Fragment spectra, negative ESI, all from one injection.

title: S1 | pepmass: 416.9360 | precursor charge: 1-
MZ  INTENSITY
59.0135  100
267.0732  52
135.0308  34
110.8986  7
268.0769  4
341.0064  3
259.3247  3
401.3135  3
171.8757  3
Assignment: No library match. No confident formula. The spectrum may be mixed. Eluted at 3.2 min. CE 35.

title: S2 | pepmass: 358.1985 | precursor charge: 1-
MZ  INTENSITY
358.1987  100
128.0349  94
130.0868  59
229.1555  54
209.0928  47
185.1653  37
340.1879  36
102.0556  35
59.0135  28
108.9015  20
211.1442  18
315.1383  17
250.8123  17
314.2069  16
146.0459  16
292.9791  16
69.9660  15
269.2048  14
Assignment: Tentative composition C16H28N3O6-. (p = 0.82). Eluted at 3.0 min. CE 35.
Fragment ions: 59.0135 C2H3O2-; 102.0556 C4H8NO2-; 128.0349 C5H6NO3-; 130.0868 C6H12NO2-; 146.0459 C5H8NO4-; 185.1653 C10H21N2O-; 209.0928 C10H13N2O3-; 211.1442 C11H19N2O2-; 229.1555 C11H21N2O3-; 314.2069 C15H28N3O4- (loss of CO2); 358.1987 C16H28N3O6- precursor
Structure candidates for C16H29N3O6 [M-H]-, most likely first: Leu-Val-Glu, CC(C)CC(N)C(=O)NC(C(=O)NC(CCC(=O)O)C(=O)O)C(C)C: 0.17; Ile-Val-Glu, CCC(C)C(N)C(=O)NC(C(=O)NC(CCC(=O)O)C(=O)O)C(C)C: 0.15; Val-Leu-Glu, CC(C)CC(NC(=O)C(N)C(C)C)C(=O)NC(CCC(=O)O)C(=O)O: 0.08; Glu-Val-Leu, CC(C)CC(NC(=O)C(NC(=O)C(N)CCC(=O)O)C(C)C)C(=O)O: 0.08; Val-Ile-Glu, CCC(C)C(NC(=O)C(N)C(C)C)C(=O)NC(CCC(=O)O)C(=O)O: 0.07; something else: 0.45

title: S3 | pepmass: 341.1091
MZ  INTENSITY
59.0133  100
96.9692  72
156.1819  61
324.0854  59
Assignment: The ion is C12H21O11-. Eluted at 6.8 min. CE 35.

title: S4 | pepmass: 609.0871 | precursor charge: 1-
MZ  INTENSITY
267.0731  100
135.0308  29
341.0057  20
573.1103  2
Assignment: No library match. No confident formula. Eluted at 3.1 min. CE 35.

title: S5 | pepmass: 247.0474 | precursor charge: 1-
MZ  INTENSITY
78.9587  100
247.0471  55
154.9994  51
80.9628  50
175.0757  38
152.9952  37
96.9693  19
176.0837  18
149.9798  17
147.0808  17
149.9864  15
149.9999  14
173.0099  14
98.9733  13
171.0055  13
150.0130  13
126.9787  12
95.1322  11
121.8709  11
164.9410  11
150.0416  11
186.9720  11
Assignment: Tentative composition C8H12N2O5P-. Eluted at 3.8 min. CE 35.

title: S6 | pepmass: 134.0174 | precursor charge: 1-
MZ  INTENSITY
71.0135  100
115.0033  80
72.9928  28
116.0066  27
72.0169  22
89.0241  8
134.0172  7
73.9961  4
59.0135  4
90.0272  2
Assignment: [M-H]- of C4H6O5, probably Malic acid, O=C(O)CC(O)C(=O)O. What was isolated is the M+1 isotope of that ion. (p = 0.77). Eluted at 6.0 min. CE 35.

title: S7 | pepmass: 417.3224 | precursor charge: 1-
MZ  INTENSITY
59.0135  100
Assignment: Tentative composition C23H45O6-. (p = 0.82). Eluted at 4.7 min. CE 35.
Fragment ions: 59.0135 C2H3O2-

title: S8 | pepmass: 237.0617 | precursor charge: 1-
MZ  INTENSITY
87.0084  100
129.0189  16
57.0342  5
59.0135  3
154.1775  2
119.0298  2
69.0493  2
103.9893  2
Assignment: [M-H]- of C8H14O8; best candidate, uncertain: O=C(O)C(=O)CC(O)C(O)C(O)C(O)CO. (p = 0.52). Eluted at 4.7 min. CE 35.
Fragment ions: 57.0342 C3H5O-; 87.0084 C3H3O3-; 129.0189 C5H5O4-
Structure candidates for C8H14O8 [M-H]-, most likely first: O=C(O)C(=O)CC(O)C(O)C(O)C(O)CO: 0.52; 3-Deoxy-manno-oct-2-ulosonic acid, O=C(O)C1(O)CC(O)C(O)C(C(O)CO)O1: 0.26; something else: 0.22

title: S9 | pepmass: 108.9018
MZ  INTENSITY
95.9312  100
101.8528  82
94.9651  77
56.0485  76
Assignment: Likely inorganic or metal-containing ion. (p = 0.65). Eluted at 4.7 min. CE 35.

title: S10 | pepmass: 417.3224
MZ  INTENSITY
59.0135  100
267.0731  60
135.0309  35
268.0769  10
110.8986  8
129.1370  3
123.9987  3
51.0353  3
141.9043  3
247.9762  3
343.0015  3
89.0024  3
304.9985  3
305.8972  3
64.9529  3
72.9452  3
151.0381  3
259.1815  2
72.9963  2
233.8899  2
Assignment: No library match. No confident formula. Eluted at 3.2 min. CE 35.

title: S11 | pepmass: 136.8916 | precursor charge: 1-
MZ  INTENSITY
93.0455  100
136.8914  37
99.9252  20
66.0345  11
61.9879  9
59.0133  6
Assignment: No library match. No confident formula. The spectrum may be mixed. Eluted at 4.0 min. CE 35.

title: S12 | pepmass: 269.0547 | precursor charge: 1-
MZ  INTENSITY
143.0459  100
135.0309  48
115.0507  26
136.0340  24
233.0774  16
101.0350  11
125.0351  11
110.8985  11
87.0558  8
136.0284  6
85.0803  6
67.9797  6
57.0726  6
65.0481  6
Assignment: Ion C8H14ClN2O6-, likely [M+Cl]- of C8H14N2O6; structure open. A better scan would help confirm this. (p = 0.89). Eluted at 3.8 min. CE 35.
Fragment ions: 87.0558 C3H7N2O-; 101.0350 C3H5N2O2-; 115.0507 C4H7N2O2-; 125.0351 C5H5N2O2-; 143.0459 C5H7N2O3-; 233.0774 C8H13N2O6- (loss of HCl)
Structure candidates for C8H14N2O6 [M+Cl]-, most likely first: O=CNCC(=O)NC1OC(CO)C(O)C1O: 0.22; O=CNCC(=O)NC1OCC(O)C(O)C1O (in silico): 0.09; NC(=O)CN(C=O)C1OC(CO)C(O)C1O: 0.05; something else: 0.64

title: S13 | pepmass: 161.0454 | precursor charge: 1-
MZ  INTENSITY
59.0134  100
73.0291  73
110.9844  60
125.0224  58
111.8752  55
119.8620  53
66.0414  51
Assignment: Tentative composition C6H9O5-. Eluted at 6.3 min. CE 35.

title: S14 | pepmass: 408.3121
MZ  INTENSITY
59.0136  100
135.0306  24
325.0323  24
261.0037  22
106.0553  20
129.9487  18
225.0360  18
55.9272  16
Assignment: Tentative composition C24H42NO4-. A better scan would help confirm this. Much of the strong signal is not assigned to this ion. Eluted at 3.0 min. CE 35.

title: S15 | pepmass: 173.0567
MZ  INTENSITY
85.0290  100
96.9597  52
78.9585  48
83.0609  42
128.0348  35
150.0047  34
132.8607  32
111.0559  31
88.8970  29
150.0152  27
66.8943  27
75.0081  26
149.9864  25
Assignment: Tentative composition C6H9N2O4-. Much of the strong signal is not assigned to this ion. Eluted at 6.1 min. CE 35.

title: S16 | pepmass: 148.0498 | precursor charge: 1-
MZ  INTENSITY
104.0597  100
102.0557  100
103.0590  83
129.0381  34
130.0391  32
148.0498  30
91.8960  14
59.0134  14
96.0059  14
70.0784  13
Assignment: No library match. No confident formula. Mass differences fit H2O to 130.0391, CO2 to 104.0597. Eluted at 6.0 min. CE 35.

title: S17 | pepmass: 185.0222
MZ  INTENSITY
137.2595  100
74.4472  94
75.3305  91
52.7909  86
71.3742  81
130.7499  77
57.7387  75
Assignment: The ion is C4H10O6P-. A better scan would help confirm this. Much of the strong signal is not assigned to this ion. Eluted at 3.0 min. CE 35.

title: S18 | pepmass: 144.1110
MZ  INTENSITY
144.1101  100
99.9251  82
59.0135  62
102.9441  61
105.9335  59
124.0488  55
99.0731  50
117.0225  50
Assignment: Tentative composition C8H15O2-. What was isolated is the M+1 isotope of that ion. Eluted at 6.6 min. CE 35.

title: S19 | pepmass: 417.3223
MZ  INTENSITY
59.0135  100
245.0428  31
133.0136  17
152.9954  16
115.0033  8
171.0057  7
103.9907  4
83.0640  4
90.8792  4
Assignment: Tentative composition C23H45O6-. A better scan would help confirm this. (p = 0.79). Eluted at 5.6 min. CE 35.
Fragment ions: 59.0135 C2H3O2-; 115.0033 C4H3O4-; 133.0136 C4H5O5-

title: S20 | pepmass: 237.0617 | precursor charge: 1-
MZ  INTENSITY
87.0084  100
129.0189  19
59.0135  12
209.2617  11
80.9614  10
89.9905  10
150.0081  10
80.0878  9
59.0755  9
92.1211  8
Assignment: Ion C8H13O8-, likely [M-H]- of C8H14O8; structure open. A better scan would help confirm this. (p = 0.89). Eluted at 4.0 min. CE 35.
Fragment ions: 59.0135 C2H3O2-; 87.0084 C3H3O3-; 129.0189 C5H5O4-
Structure candidates for C8H14O8 [M-H]-, most likely first: O=C(O)C(=O)CC(O)C(O)C(O)C(O)CO: 0.37; 3-Deoxy-manno-oct-2-ulosonic acid, O=C(O)C1(O)CC(O)C(O)C(C(O)CO)O1: 0.25; 1,2,3,6,7,8-hexahydroxyoctane-4,5-dione, O=C(C(=O)C(O)C(O)CO)C(O)C(O)CO: 0.06; something else: 0.32

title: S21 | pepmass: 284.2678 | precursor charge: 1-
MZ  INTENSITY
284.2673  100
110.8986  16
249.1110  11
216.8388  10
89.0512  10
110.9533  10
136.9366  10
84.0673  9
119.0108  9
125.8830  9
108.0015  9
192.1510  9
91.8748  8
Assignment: Tentative composition C18H35O2-. What was isolated is the M+1 isotope of that ion. Eluted at 5.8 min. CE 35.

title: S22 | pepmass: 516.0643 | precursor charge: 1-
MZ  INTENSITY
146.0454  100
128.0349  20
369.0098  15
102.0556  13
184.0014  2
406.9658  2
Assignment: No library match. No confident formula. Eluted at 6.0 min. CE 35.

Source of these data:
Source: Vibrio cholerae
MS platform: Thermo Fusion Orbitrap
Study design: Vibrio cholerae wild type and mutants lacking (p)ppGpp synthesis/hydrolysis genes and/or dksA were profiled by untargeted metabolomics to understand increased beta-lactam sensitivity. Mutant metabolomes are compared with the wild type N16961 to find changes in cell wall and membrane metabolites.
Sample metadata: material: bacterial cells; strain: N16961 background; method: hilic neg
Dataset: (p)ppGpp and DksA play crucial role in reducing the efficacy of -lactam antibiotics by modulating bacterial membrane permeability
